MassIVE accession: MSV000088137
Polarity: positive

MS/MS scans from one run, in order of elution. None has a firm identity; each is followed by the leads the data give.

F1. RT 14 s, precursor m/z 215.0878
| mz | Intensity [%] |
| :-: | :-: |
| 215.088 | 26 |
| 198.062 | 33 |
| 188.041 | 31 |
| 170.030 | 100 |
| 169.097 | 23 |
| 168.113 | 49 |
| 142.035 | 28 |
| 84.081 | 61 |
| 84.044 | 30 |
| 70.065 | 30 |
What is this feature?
Neutral losses: NH3 to 198.062, C2H7N to 170.030.

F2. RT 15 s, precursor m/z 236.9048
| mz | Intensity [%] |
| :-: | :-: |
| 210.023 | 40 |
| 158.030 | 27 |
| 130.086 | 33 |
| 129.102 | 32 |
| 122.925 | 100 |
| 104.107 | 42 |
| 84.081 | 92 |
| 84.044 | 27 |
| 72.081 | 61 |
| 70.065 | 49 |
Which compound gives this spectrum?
Not annotated.

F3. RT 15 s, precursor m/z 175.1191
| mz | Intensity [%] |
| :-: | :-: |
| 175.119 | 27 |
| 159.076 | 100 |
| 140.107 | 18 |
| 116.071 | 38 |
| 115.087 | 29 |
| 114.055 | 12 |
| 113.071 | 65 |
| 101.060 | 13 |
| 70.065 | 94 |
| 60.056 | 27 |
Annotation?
[M+H]+ of C6H14N4O2, probably Arginine, NC(N)=NCCCC(N)C(=O)O.
Ranked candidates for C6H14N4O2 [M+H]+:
- 0.90 Arginine, NC(N)=NCCCC(N)C(=O)O
- 0.10 something else
Peak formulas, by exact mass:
- 70.065: C4H8N+
- 113.071: C5H9N2O+ (loss of CH6N2O)
- 114.055: C5H8NO2+ (loss of CH7N3)
- 115.087: C5H11N2O+ (loss of CH4N2O)
- 116.071: C5H10NO2+ (*CCCC(N)C(=O)O)
- 175.119: precursor
